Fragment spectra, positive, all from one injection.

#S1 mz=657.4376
strong (>30%): 149.0604 [C9H9O2+] 163.1093 219.1727 [C15H23O+] 259.1677 [C17H23O2+] 267.1201 [C14H19O5+] 323.1816
medium (5-30%): 100.0084 107.0483 [C7H7O+] 135.1714 143.0416 147.0832 150.0607 159.0859 161.0811 [C7H13O4+] 191.1178 203.1044 [C13H15O2+] 204.1151 205.1249 215.0986 220.1782 260.1696 266.7029 267.1679 268.1300 272.0765 320.9163 324.1898 333.6621 373.2391 [C23H33O4+] 415.1743 [C23H27O7+] 433.1883 [C23H29O8+] 471.2307 527.2885 528.3058 537.4050 583.3514
Assignment: C39H61O8+; most likely C39H60O8 as [M+H]+. No structure assigned. This scan alone may not settle the call. Estimated probability 0.70. tR 7.0 min.
Chance of each structure for C39H60O8 [M+H]+: CC(C)(C)c1cc(CCC(=O)OCC(CO)(CO)COC(=O)CCc2cc(C(C)(C)C)c(O)c(C(C)(C)C)c2)cc(C(C)(C)C)c1O: 0.24; CC(C)(C)c1cc(CCC(=O)OCC(C)(COC(=O)CCc2cc(C(C)(C)C)c(O)c(C(C)(C)C)c2)C(O)O)cc(C(C)(C)C)c1O: 0.11; CC(C)(C)c1cc(CCC(=O)OCOCCCOCOC(=O)CCc2cc(C(C)(C)C)c(O)c(C(C)(C)C)c2)cc(C(C)(C)C)c1O: 0.03; none of these: 0.62

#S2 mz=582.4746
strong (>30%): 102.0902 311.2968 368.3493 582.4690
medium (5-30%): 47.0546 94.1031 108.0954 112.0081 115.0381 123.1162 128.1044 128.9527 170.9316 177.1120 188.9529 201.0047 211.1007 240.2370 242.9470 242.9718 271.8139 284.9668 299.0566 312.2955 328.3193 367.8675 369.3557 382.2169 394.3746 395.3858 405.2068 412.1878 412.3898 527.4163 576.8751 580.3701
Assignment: Best ion formula, uncertain: C34H64NO6+. This scan alone may not settle the call. tR 6.9 min.

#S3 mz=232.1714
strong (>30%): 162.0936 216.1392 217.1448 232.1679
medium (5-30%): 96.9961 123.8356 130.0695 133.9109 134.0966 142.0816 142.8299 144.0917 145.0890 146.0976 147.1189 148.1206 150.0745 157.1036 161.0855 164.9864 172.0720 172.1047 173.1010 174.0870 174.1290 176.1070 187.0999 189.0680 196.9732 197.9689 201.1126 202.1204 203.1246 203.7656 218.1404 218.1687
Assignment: Best ion formula, uncertain: C15H22NO+. tR 6.3 min.

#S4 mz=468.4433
strong (>30%): 311.2935 [C20H39O2+ (C9H19NO lost)] 368.3509 [C23H46NO2+ (C6H12O lost)]
medium (5-30%): 102.0906 [C5H12NO+] 312.2976 328.3206 [C20H42NO2+ (C9H16O lost)] 369.3535 468.4393 [C29H58NO3+ precursor]
weak (<5%): 95.0875 110.0912 123.1164 128.1052 313.2973 329.3226 368.9220 370.3557 394.3578 412.3733
Assignment: Tentatively CCCCCCCCCCCCCCCCCC(=O)OCCN1C(C)(C)CC(O)CC1(C)C or a related isomer (C29H57NO3, [M+H]+). Class: Fatty Acyls. Estimated probability 0.61. tR 6.4 min.
Chance of each structure for C29H57NO3 [M+H]+: CCCCCCCCCCCCCCCCCC(=O)OCCN1C(C)(C)CC(O)CC1(C)C: 0.61; none of these: 0.39

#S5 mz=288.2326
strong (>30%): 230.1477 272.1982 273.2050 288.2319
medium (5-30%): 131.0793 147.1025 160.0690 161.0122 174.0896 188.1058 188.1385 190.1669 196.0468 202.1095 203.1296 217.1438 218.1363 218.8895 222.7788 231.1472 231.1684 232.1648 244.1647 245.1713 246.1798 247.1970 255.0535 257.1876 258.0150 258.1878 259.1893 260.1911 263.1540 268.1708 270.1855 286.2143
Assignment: Best ion formula, uncertain: C19H30NO+. Much of the strong signal is not assigned to this ion. tR 7.3 min.

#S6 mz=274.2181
strong (>30%): 258.1846 [C17H24NO+ (CH4 lost)] 259.1895 274.2158 [C18H28NO+ precursor]
medium (5-30%): 174.0856 230.1559 [C15H20NO+ (C3H8 lost)] 244.1680 [C16H22NO+ (C2H6 lost)] 245.1705 260.1973 [C17H26NO+ (CH2 lost)]
weak (<5%): 53.9562 103.1194 106.0691 107.0688 108.0210 112.1051 132.0952 143.1321 144.0766 147.1134 159.0959 165.8259 172.9281 175.0936 184.8470 188.1077 201.9371 203.1390 214.1185 217.1529 228.1380 236.1272 242.1496 246.1757 249.1368 258.2324
Assignment: C18H28NO+; most likely C18H27NO as [M+H]+. No structure assigned. Estimated probability 0.86. tR 7.1 min.
Chance of each structure for C18H27NO [M+H]+: 5,7-ditert-butyl-2-propan-2-yl-1,3-benzoxazole, CC(C)c1nc2cc(C(C)(C)C)cc(C(C)(C)C)c2o1: 0.28; CC(C)(C)c1cc(C2=NCCC2)cc(C(C)(C)C)c1O (in silico): 0.13; 4,7-ditert-butyl-5-propan-2-ylfuro[2,3-c]pyridine, CC(C)c1nc(C(C)(C)C)c2occc2c1C(C)(C)C: 0.03; none of these: 0.56

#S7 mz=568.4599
strong (>30%): 311.2921 [C20H39O2+] 368.3522 [C23H46NO2+] 369.3510
medium (5-30%): 102.0903 [C5H12NO+] 123.1169 [C9H15+] 124.1199 309.1927 312.2954 370.3586 394.3618 395.3670 568.4546 [C33H62NO6+ precursor]
weak (<5%): 58.9239 70.8861 83.8727 103.0951 152.9579 160.9135 167.1586 241.1447 259.1926 284.1877 307.0496 308.0723 311.3643 314.1067 322.0936 367.3445 369.2275 371.4528 441.3514 453.2300
Assignment: C33H62NO6+; most likely C33H61NO6 as [M+H]+. No structure assigned. Estimated probability 0.83. tR 6.5 min.
Chance of each structure for C33H61NO6 [M+H]+: CCCCCCCCCCCCCCCCCC(=O)OCCN1C(C)(C)CC(OC(=O)CCC(=O)O)CC1(C)C (in silico): 0.21; none of these: 0.79

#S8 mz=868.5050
strong (>30%): 537.3910 [C35H53O4+] 538.3878
medium (5-30%): 100.9421 143.0178 [C2H7O7+] 156.1698 218.9189 234.9543 [C2H3O13+] 249.1190 265.9493 269.9599 [CH4NO15+] 284.9266 335.1507 346.1376 351.2328 353.2538 [C17H37O7+] 355.2492 [C20H35O5+] 356.2603 [C23H34NO2+] 356.9933 [C9H9O15+] 357.9943 364.2994 [C26H38N+] 369.1934 377.2372 379.1957 [C17H31O9+] 450.2861 [C25H40NO6+] 500.2766 519.2437 [C24H39O12+] 523.3882 [C27H55O9+] 536.8469 537.3127 541.1997 543.3874 [C30H55O8+] 556.5732 597.7503 850.1612 865.5509 866.2420
Assignment: Best ion formula, uncertain: C45H74NO15+. Estimated probability 0.87. tR 7.0 min.

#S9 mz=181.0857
strong (>30%): 107.0493 [C7H7O+ (C3H6O2 lost)]
medium (5-30%): 91.0697 129.0681 136.0220
Assignment: C10H13O3+; most likely C10H12O3 as [M+H]+. No structure assigned. Estimated probability 0.77. tR 6.3 min.
Chance of each structure for C10H12O3 [M+H]+: Ethyl 2-(2-hydroxyphenyl)acetate, CCOC(=O)Cc1ccccc1O: 0.07; Ethyl 4-hydroxyphenylacetate, CCOC(=O)Cc1ccc(O)cc1: 0.04; none of these: 0.89

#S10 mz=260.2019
strong (>30%): 244.1689 [C16H22NO+ (CH4 lost)] 245.1753 260.2000 [C17H26NO+ precursor]
medium (5-30%): 113.0173 174.1301 189.1153 204.7582 228.1353 229.1456 230.1522 [C15H20NO+ (C2H6 lost)] 231.1574 245.7471 246.1793 257.7784
weak (<5%): 64.0210 67.9117 108.0975 127.8972 130.0603 131.0792 133.0712 152.9407 160.9136 170.0920 175.0994 188.1467 204.1321 214.1210 215.1248 231.9406 243.2325 243.9097
Assignment: C17H26NO+; most likely C17H25NO as [M+H]+. No structure assigned. Estimated probability 0.81. tR 6.8 min.

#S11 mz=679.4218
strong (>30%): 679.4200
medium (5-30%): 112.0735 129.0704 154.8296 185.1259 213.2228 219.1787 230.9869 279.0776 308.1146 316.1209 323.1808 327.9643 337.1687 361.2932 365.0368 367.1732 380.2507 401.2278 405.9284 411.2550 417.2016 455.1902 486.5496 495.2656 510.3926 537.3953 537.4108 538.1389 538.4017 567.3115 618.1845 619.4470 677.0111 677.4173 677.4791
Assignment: Best ion formula, uncertain: C39H60NaO8+. This ion alone may not settle the call. tR 7.0 min.

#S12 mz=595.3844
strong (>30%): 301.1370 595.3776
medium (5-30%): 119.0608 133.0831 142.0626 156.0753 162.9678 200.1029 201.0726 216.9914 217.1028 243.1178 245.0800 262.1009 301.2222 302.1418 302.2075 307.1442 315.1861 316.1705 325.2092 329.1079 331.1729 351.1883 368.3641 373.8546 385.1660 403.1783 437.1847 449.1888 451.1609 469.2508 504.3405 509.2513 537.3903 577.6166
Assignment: Best ion formula, uncertain: C33H55O9+. This scan alone may not settle the call. Much of the strong signal is not assigned to this ion. tR 6.3 min.

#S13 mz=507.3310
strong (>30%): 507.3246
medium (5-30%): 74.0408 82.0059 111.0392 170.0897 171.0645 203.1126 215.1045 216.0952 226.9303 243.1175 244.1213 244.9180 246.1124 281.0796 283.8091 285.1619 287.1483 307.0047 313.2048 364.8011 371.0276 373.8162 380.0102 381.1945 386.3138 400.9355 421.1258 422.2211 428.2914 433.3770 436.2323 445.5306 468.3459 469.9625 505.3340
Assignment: Best ion formula, uncertain: C29H47O7+. This scan alone may not settle the call. tR 6.2 min.

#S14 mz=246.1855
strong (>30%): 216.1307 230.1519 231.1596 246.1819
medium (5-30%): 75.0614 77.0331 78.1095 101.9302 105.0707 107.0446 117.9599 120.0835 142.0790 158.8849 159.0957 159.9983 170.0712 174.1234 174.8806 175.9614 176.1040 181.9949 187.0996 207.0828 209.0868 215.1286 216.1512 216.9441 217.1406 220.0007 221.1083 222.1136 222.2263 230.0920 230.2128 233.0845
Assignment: Best ion formula, uncertain: C16H24NO+. Much of the strong signal is not assigned to this ion. tR 6.5 min.

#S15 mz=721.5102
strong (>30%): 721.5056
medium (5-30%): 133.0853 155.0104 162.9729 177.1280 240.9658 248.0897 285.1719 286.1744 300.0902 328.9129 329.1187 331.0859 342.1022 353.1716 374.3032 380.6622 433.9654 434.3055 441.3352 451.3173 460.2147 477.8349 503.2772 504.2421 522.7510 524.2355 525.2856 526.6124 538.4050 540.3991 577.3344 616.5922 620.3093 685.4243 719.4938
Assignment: Best ion formula, uncertain: C44H70N2O4P+. This ion alone may not settle the call. tR 6.8 min.

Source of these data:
MS platform: maXis
Study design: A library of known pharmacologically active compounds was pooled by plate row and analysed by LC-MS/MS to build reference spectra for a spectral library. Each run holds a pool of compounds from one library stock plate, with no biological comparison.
Run details: run type: standard; dose: 10 µM; extract: methanol
Project: NIH Pharmacologically Active Library
Repository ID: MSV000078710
